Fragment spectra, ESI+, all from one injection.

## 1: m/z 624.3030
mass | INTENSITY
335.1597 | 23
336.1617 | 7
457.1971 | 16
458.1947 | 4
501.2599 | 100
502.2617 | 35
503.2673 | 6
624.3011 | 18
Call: Formula candidates: C31H46NO12+ (94% of fragment height). RT = 10.3 min

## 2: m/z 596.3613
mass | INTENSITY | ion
107.0493 | 28 | C7H7O+
123.0798 | 13 | C8H11O+
149.0954 | 45 | C10H13O+
163.1105 | 18 | C11H15O+
173.0949 | 18 | C12H13O+
191.1060 | 30 | C12H15O2+
211.1103 | 30 | C15H15O+
213.1255 | 13 | C15H17O+
249.1624 | 18 | C19H21+
267.1722 | 42 | C19H23O+
277.1574 | 26 | C20H21O+
285.1833 | 23 | C19H25O2+
295.1678 | 100 | C20H23O2+
296.1706 | 21 | 
311.1616 | 13 | C20H23O3+
313.1782 | 95 | C20H25O3+
314.1805 | 20 | 
461.2661 | 17 | C30H37O4+
Call: Tentative composition C35H50NO7+. Confidence 0.75. RT = 10.6 min

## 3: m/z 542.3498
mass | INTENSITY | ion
151.1105 | 14 | C10H15O+
195.1156 | 6 | C15H15+
197.0950 | 8 | C14H13O+
209.1312 | 6 | C16H17+
223.1099 | 4 | C16H15O+
237.1258 | 20 | C17H17O+
237.1627 | 3 | 
238.1290 | 4 | 
251.1774 | 10 | C19H23+
269.1884 | 11 | C19H25O+
279.1731 | 100 | C20H23O+
280.1757 | 23 | 
297.1832 | 24 | C20H25O2+
298.1874 | 5 | 
447.2878 | 3 | 
525.3186 | 6 | C32H45O6+ loss of NH3
Call: Tentative composition C32H48NO6+. This scan alone may not settle the call. Confidence 0.71. RT = 10.1 min

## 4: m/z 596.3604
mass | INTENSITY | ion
107.0489 | 24 | C7H7O+
149.0953 | 42 | C10H13O+
163.1111 | 18 | C11H15O+
173.0952 | 17 | C12H13O+
191.1057 | 30 | C12H15O2+
211.1107 | 31 | C15H15O+
213.1268 | 13 | C15H17O+
225.1259 | 12 | C16H17O+
249.1620 | 19 | C19H21+
267.1724 | 40 | C19H23O+
277.1570 | 27 | C20H21O+
285.1827 | 20 | C19H25O2+
295.1683 | 100 | C20H23O2+
296.1708 | 22 | 
311.1620 | 13 | C20H23O3+
313.1782 | 99 | C20H25O3+
314.1817 | 22 | 
461.2668 | 17 | C30H37O4+
Call: Tentative composition C35H50NO7+. Confidence 0.75. RT = 10.6 min

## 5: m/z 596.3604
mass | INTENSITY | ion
107.0490 | 16 | C7H7O+
149.0951 | 23 | C10H13O+
163.1101 | 13 | C11H15O+
173.0948 | 15 | C12H13O+
191.1050 | 25 | C12H15O2+
211.1110 | 25 | C15H15O+
225.1246 | 13 | C16H17O+
249.1618 | 20 | C19H21+
253.1202 | 10 | C17H17O2+
267.1729 | 35 | C19H23O+
277.1568 | 24 | C20H21O+
285.1834 | 19 | C19H25O2+
295.1668 | 100 | C20H23O2+
296.1716 | 23 | 
311.1626 | 13 | C20H23O3+
313.1774 | 88 | C20H25O3+
314.1821 | 19 | 
461.2639 | 16 | C30H37O4+
Call: Tentative composition C35H50NO7+. Confidence 0.75. RT = 10.4 min

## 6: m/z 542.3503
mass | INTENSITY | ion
151.1106 | 16 | C10H15O+
195.1155 | 6 | C15H15+
197.0954 | 8 | C14H13O+
209.1310 | 6 | C16H17+
223.1102 | 4 | C16H15O+
237.1258 | 19 | C17H17O+
237.1582 | 3 | 
238.1296 | 3 | 
251.1774 | 11 | C19H23+
269.1879 | 11 | C19H25O+
279.1730 | 100 | C20H23O+
280.1757 | 24 | 
297.1827 | 22 | C20H25O2+
298.1857 | 5 | 
525.3168 | 5 | C32H45O6+ loss of NH3
Call: Tentative composition C32H48NO6+. This scan alone may not settle the call. Confidence 0.69. RT = 10.1 min

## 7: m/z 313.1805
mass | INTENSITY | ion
107.0853 | 23 | C8H11+
123.0406 | 12 | 
135.0782 | 13 | C9H11O+
145.1001 | 12 | C11H13+
161.0913 | 16 | 
163.1103 | 26 | C11H15O+
173.0948 | 22 | C12H13O+
177.0913 | 13 | C11H13O2+
191.1027 | 18 | 
197.1294 | 11 | 
211.1138 | 16 | 
225.1245 | 18 | C16H17O+ loss of C4H8O2
249.1604 | 22 | C19H21+ loss of CH2O2 + H2O
267.1724 | 43 | C19H23O+ loss of CH2O2
269.1861 | 16 | C19H25O+ loss of CO2
285.1854 | 14 | C19H25O2+ loss of CO
295.1686 | 56 | C20H23O2+ loss of H2O
313.1774 | 100 | C20H25O3+ precursor
Call: Tentative composition C20H25O3+. This scan alone may not settle the call. Confidence 0.80. RT = 10.6 min

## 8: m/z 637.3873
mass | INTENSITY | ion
83.0492 | 15 | C5H7O+
107.0493 | 16 | C7H7O+
135.0801 | 8 | C9H11O+
149.0943 | 38 | C10H13O+
191.1025 | 12 | C7H15N2O4+
203.1045 | 8 | C13H15O2+
211.1125 | 16 | C15H15O+
225.1286 | 11 | C16H17O+
249.1640 | 18 | C19H21+
267.1762 | 32 | 
277.1534 | 30 | C15H21N2O3+
285.1834 | 19 | 
295.1649 | 100 | 
313.1779 | 71 | 
314.1858 | 11 | 
377.2108 | 8 | C25H29O3+
461.2751 | 9 | C29H37N2O3+
561.3228 | 8 | C35H45O6+ loss of C2H8N2O
Call: Tentative composition C37H53N2O7+. This ion alone may not settle the call. Confidence 0.67. RT = 10.7 min

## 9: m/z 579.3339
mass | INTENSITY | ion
89.0586 | 36 | 
107.0501 | 69 | C7H7O+
147.0806 | 17 | C10H11O+
149.0942 | 85 | C10H13O+
177.1065 | 20 | 
191.1108 | 21 | 
225.1228 | 22 | 
249.1638 | 24 | C19H21+
267.1709 | 51 | C19H23O+
277.1561 | 44 | C20H21O+
285.1839 | 28 | C19H25O2+
295.1657 | 100 | C20H23O2+
296.1766 | 28 | 
313.1795 | 49 | C20H25O3+
317.1870 | 41 | C23H25O+
335.1960 | 85 | C23H27O2+
391.2568 | 23 | 
521.3934 | 16 | 
Call: Tentative composition C35H47O7+. This scan alone may not settle the call. Confidence 0.79. RT = 10.6 min

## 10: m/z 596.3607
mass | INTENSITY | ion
107.0483 | 21 | C7H7O+
123.0801 | 12 | C8H11O+
149.0955 | 41 | C10H13O+
163.1105 | 16 | C11H15O+
173.0954 | 15 | C12H13O+
191.1059 | 30 | C12H15O2+
211.1105 | 28 | C15H15O+
213.1261 | 11 | C15H17O+
249.1620 | 17 | C19H21+
267.1729 | 39 | C19H23O+
277.1582 | 25 | C20H21O+
285.1835 | 19 | C19H25O2+
295.1678 | 96 | C20H23O2+
296.1703 | 19 | 
311.1628 | 14 | C20H23O3+
313.1782 | 100 | C20H25O3+
314.1817 | 20 | 
461.2666 | 18 | C30H37O4+
Call: Tentative composition C35H50NO7+. Confidence 0.75. RT = 10.6 min

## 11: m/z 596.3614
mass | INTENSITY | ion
107.0487 | 27 | C7H7O+
149.0954 | 43 | C10H13O+
163.1107 | 16 | C11H15O+
173.0950 | 19 | C12H13O+
191.1058 | 29 | C12H15O2+
211.1103 | 29 | C15H15O+
213.1256 | 13 | C15H17O+
225.1254 | 13 | C16H17O+
249.1620 | 19 | C19H21+
267.1729 | 41 | C19H23O+
277.1573 | 28 | C20H21O+
285.1825 | 21 | C19H25O2+
295.1682 | 100 | C20H23O2+
296.1710 | 20 | 
311.1617 | 14 | C20H23O3+
313.1783 | 100 | C20H25O3+
314.1810 | 20 | 
461.2668 | 17 | C30H37O4+
Call: Tentative composition C35H50NO7+. Confidence 0.75. RT = 10.7 min

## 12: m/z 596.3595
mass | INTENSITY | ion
107.0491 | 23 | C7H7O+
123.0790 | 11 | C8H11O+
149.0952 | 30 | C10H13O+
163.1102 | 13 | C11H15O+
173.0958 | 16 | C12H13O+
191.1054 | 26 | C12H15O2+
211.1106 | 25 | C15H15O+
213.1254 | 13 | C15H17O+
249.1640 | 17 | C19H21+
267.1739 | 40 | C19H23O+
277.1575 | 24 | C20H21O+
285.1829 | 20 | C19H25O2+
295.1677 | 100 | C20H23O2+
296.1698 | 20 | 
311.1621 | 12 | C20H23O3+
313.1788 | 96 | C20H25O3+
314.1811 | 20 | 
461.2658 | 16 | C30H37O4+
Call: Tentative composition C35H50NO7+. Confidence 0.75. RT = 10.5 min

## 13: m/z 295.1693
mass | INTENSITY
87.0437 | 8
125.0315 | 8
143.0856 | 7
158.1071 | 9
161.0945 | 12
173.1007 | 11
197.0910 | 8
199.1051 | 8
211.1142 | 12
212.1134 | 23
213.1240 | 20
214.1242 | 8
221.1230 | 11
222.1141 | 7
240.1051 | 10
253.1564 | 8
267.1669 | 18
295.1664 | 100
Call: Tentative composition C20H23O2+. RT = 10.4 min

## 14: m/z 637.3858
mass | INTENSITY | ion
133.0883 | 12 | 
141.0468 | 10 | 
172.1192 | 8 | 
179.1796 | 8 | C13H23+
227.1019 | 10 | C10H15N2O4+
239.1799 | 14 | C18H23+
243.1323 | 12 | C11H19N2O4+
253.1298 | 13 | 
267.1752 | 21 | C19H23O+
277.1605 | 23 | 
295.1674 | 43 | 
305.3186 | 9 | C22H41+
313.1825 | 37 | 
315.2100 | 10 | C24H27+
395.2115 | 9 | 
517.2313 | 100 | 
518.2390 | 18 | 
637.3799 | 15 | C37H53N2O7+ precursor
Call: Tentative composition C37H53N2O7+. This ion alone may not settle the call. Confidence 0.72. RT = 10.5 min

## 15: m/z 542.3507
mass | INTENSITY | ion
151.1113 | 18 | C10H15O+
195.1158 | 6 | C15H15+
197.0942 | 8 | C14H13O+
209.1312 | 6 | C16H17+
223.1102 | 5 | C16H15O+
237.1256 | 20 | C17H17O+
238.1298 | 4 | 
251.1773 | 11 | C19H23+
269.1882 | 12 | C19H25O+
279.1730 | 100 | C20H23O+
280.1762 | 23 | 
297.1835 | 23 | C20H25O2+
298.1869 | 4 | 
525.3175 | 6 | C32H45O6+ loss of NH3
Call: Tentative composition C32H48NO6+. This scan alone may not settle the call. Confidence 0.61. RT = 10.1 min

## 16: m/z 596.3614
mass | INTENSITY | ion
107.0489 | 22 | C7H7O+
123.0801 | 13 | C8H11O+
149.0949 | 37 | C10H13O+
163.1111 | 18 | C11H15O+
173.0945 | 16 | C12H13O+
191.1051 | 26 | C12H15O2+
211.1107 | 29 | C15H15O+
225.1253 | 13 | C16H17O+
249.1627 | 16 | C19H21+
267.1724 | 37 | C19H23O+
277.1566 | 28 | C20H21O+
285.1835 | 20 | C19H25O2+
295.1680 | 100 | C20H23O2+
296.1710 | 21 | 
311.1610 | 12 | C20H23O3+
313.1777 | 98 | C20H25O3+
314.1811 | 20 | 
461.2654 | 18 | C30H37O4+
Call: Tentative composition C35H50NO7+. Confidence 0.75. RT = 10.7 min

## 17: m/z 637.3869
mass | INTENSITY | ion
107.0480 | 24 | C7H7O+
107.0859 | 22 | C8H11+
149.0963 | 32 | C10H13O+
183.1124 | 12 | C9H15N2O2+
191.1046 | 13 | C12H15O2+
209.1281 | 14 | C11H17N2O2+
211.1114 | 24 | C15H15O+
225.1222 | 16 | C11H17N2O3+
249.1649 | 22 | C19H21+
253.1283 | 13 | C10H21O7+
267.1713 | 40 | 
268.1754 | 12 | 
277.1530 | 46 | C15H21N2O3+
285.1852 | 13 | C19H25O2+
295.1666 | 99 | 
313.1794 | 100 | C20H25O3+
461.2773 | 20 | 
637.3845 | 41 | C37H53N2O7+ precursor
Call: Tentative composition C37H53N2O7+. This ion alone may not settle the call. Confidence 0.68. RT = 10.6 min

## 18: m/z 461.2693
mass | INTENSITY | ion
107.0491 | 13 | C7H7O+
108.0544 | 4 | 
109.0984 | 2 | 
143.1097 | 4 | 
145.0997 | 3 | C11H13+
149.0957 | 25 | C10H13O+
189.1626 | 3 | C14H21+
211.1088 | 8 | C15H15O+
227.1398 | 2 | C16H19O+
267.1745 | 3 | C19H23O+
277.1555 | 2 | C20H21O+
295.1678 | 7 | C20H23O2+
296.1796 | 2 | 
377.2115 | 4 | C25H29O3+ loss of C5H8O
407.3581 | 3 | 
419.2177 | 2 | C27H31O4+ loss of C3H6
425.3728 | 3 | 
461.2669 | 100 | C30H37O4+ precursor
Call: Tentative composition C30H37O4+. This ion alone may not settle the call. Confidence 0.76. RT = 10.7 min

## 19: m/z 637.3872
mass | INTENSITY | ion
107.0495 | 16 | C7H7O+
149.0948 | 57 | C10H13O+
163.1070 | 17 | C6H15N2O3+
173.0968 | 14 | C12H13O+
191.1038 | 29 | 
211.1102 | 23 | C15H15O+
239.1429 | 8 | C17H19O+
249.1629 | 26 | C19H21+
267.1724 | 30 | 
277.1550 | 53 | 
295.1686 | 100 | C20H23O2+
296.1673 | 13 | C12H26NO7+
311.1585 | 21 | C15H23N2O5+
313.1790 | 100 | C20H25O3+
314.1807 | 8 | 
395.2320 | 7 | C24H31N2O3+
461.2734 | 16 | C29H37N2O3+
561.3203 | 15 | C35H45O6+ loss of C2H8N2O
Call: Tentative composition C37H53N2O7+. This ion alone may not settle the call. Confidence 0.67. RT = 10.6 min

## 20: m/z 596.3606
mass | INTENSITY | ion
107.0498 | 26 | C7H7O+
123.0808 | 15 | C8H11O+
149.0955 | 29 | C10H13O+
163.1112 | 18 | C11H15O+
191.1048 | 31 | C12H15O2+
211.1103 | 26 | C15H15O+
213.1264 | 14 | C15H17O+
225.1267 | 13 | C16H17O+
249.1646 | 17 | C19H21+
267.1732 | 47 | C19H23O+
277.1575 | 29 | C20H21O+
285.1825 | 17 | C19H25O2+
295.1683 | 100 | C20H23O2+
296.1712 | 25 | 
311.1660 | 13 | 
313.1782 | 96 | C20H25O3+
314.1809 | 19 | 
461.2677 | 18 | C30H37O4+
Call: Tentative composition C35H50NO7+. Confidence 0.75. RT = 10.4 min

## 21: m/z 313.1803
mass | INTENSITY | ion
123.0444 | 16 | C7H7O2+
133.0984 | 10 | 
145.0985 | 10 | 
149.0962 | 11 | C10H13O+
157.1003 | 15 | C12H13+
161.0989 | 15 | 
163.1105 | 16 | C11H15O+
173.0959 | 18 | C12H13O+
191.1089 | 12 | 
211.1089 | 10 | C15H15O+
217.1243 | 12 | 
225.1262 | 20 | C16H17O+ loss of C4H8O2
249.1638 | 15 | C19H21+ loss of CH2O2 + H2O
267.1732 | 24 | C19H23O+ loss of CH2O2
285.1849 | 14 | C19H25O2+ loss of CO
295.1678 | 44 | C20H23O2+ loss of H2O
296.1690 | 9 | 
313.1772 | 100 | C20H25O3+ precursor
Call: Tentative composition C20H25O3+. This scan alone may not settle the call. Confidence 0.77. RT = 10.6 min

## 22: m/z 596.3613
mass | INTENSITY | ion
107.0488 | 27 | C7H7O+
123.0798 | 11 | C8H11O+
149.0952 | 37 | C10H13O+
163.1106 | 16 | C11H15O+
173.0956 | 16 | C12H13O+
191.1049 | 26 | C12H15O2+
211.1102 | 27 | C15H15O+
225.1262 | 12 | C16H17O+
249.1620 | 16 | C19H21+
267.1716 | 36 | C19H23O+
277.1564 | 25 | C20H21O+
285.1835 | 20 | C19H25O2+
295.1678 | 100 | C20H23O2+
296.1705 | 20 | 
311.1620 | 13 | C20H23O3+
313.1780 | 96 | C20H25O3+
314.1809 | 19 | 
461.2657 | 18 | C30H37O4+
Call: Tentative composition C35H50NO7+. Confidence 0.75. RT = 10.7 min

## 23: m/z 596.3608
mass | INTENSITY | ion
83.0495 | 14 | C5H7O+
107.0489 | 25 | C7H7O+
149.0956 | 43 | C10H13O+
163.1114 | 16 | C11H15O+
173.0944 | 15 | C12H13O+
191.1059 | 31 | C12H15O2+
211.1106 | 32 | C15H15O+
225.1255 | 14 | C16H17O+
249.1623 | 18 | C19H21+
267.1726 | 41 | C19H23O+
277.1564 | 27 | C20H21O+
285.1832 | 20 | C19H25O2+
295.1681 | 100 | C20H23O2+
296.1715 | 20 | 
311.1627 | 14 | C20H23O3+
313.1787 | 96 | C20H25O3+
314.1820 | 21 | 
461.2674 | 18 | C30H37O4+
Call: Tentative composition C35H50NO7+. Confidence 0.75. RT = 10.6 min

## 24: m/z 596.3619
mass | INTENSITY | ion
107.0490 | 23 | C7H7O+
123.0799 | 12 | C8H11O+
149.0958 | 42 | C10H13O+
163.1109 | 16 | C11H15O+
173.0953 | 18 | C12H13O+
191.1056 | 27 | C12H15O2+
211.1107 | 29 | C15H15O+
225.1264 | 13 | C16H17O+
249.1624 | 18 | C19H21+
267.1733 | 39 | C19H23O+
277.1568 | 27 | C20H21O+
285.1837 | 21 | C19H25O2+
295.1685 | 98 | C20H23O2+
296.1708 | 22 | 
311.1627 | 15 | C20H23O3+
313.1787 | 100 | C20H25O3+
314.1819 | 22 | 
461.2664 | 20 | C30H37O4+
Call: Tentative composition C35H50NO7+. Confidence 0.75. RT = 10.7 min

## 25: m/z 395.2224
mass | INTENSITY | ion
83.0525 | 12 | 
195.1230 | 9 | 
201.1285 | 4 | 
211.1088 | 17 | C15H15O+
224.1492 | 5 | 
225.1222 | 5 | 
267.1726 | 5 | C19H23O+
277.1555 | 9 | C20H21O+
295.1678 | 100 | C20H23O2+
296.1707 | 26 | 
311.1559 | 15 | 
311.2096 | 3 | 
312.1582 | 4 | 
313.1771 | 4 | C20H25O3+ loss of C5H6O
339.1793 | 3 | 
367.2256 | 4 | 
377.1959 | 4 | 
395.2250 | 12 | C25H31O4+ precursor
Call: Tentative composition C25H31O4+. Confidence 0.72. RT = 10.7 min

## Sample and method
Source: Euphorbia peplus
Acquired on: Maxis II q-TOF
Preparation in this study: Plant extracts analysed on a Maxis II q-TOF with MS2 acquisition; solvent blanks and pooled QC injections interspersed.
Title: Various plant parts
Tags: Euphorbia, LC-MS
Accession: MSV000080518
